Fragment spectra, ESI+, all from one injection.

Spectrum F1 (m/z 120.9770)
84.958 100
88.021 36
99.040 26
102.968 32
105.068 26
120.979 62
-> Reads as inorganic or metal-containing ion. This scan alone may not settle the call. Estimated probability 0.74. RT 0.9 min.

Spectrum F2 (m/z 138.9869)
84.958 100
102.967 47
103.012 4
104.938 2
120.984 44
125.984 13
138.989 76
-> Reads as inorganic or metal-containing ion. This scan alone may not settle the call. Estimated probability 0.78. RT 0.9 min.

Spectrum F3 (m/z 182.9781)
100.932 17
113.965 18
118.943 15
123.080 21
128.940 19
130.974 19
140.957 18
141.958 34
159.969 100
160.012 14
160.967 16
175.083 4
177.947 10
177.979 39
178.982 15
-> Reads as inorganic or metal-containing ion. This scan alone may not settle the call. Estimated probability 0.76. RT 1.0 min.

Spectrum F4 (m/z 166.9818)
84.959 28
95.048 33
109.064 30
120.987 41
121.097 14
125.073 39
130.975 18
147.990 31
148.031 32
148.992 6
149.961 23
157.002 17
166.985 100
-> Reads as inorganic or metal-containing ion. This scan alone may not settle the call. Estimated probability 0.59. RT 1.1 min.

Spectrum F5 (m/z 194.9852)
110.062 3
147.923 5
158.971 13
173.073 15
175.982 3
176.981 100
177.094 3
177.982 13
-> Reads as inorganic or metal-containing ion. Estimated probability 0.80. RT 1.1 min.

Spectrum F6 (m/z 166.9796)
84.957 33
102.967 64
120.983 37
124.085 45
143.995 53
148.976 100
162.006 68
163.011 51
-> Reads as inorganic or metal-containing ion. This scan alone may not settle the call. Estimated probability 0.69. RT 1.0 min.

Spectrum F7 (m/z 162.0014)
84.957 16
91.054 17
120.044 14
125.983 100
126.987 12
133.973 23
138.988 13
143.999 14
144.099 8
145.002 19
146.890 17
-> Reads as inorganic or metal-containing ion. This scan alone may not settle the call. Estimated probability 0.73. RT 1.1 min.

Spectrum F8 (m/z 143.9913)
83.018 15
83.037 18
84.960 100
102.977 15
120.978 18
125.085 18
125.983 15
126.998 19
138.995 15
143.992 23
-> Reads as inorganic or metal-containing ion. This scan alone may not settle the call. Estimated probability 0.70. RT 1.1 min.

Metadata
Organism or sample type: Homo sapiens
Acquired on: maXis
Run details: material: facial skin swab; method: C18 reverse phase, ESI positive, maXis; clinical group: healthy; extract: ethanol-water 1:1
Project: Shiseido skin samples
Tags: skin, beauty products
